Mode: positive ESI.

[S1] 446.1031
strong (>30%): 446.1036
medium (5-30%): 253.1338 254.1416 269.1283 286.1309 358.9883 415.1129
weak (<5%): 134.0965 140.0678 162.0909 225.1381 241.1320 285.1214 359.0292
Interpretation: Small ions: 134.0965 C9H12N+. No formula scored well. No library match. RT = 2.2 min

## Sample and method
Sample origin: Homo sapiens
Instrument: Q Exactive
Study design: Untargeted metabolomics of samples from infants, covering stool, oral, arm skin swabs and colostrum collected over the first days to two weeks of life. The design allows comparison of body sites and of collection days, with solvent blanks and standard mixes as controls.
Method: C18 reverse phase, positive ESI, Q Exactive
Extract: ethanol-water (9:1)
Accession: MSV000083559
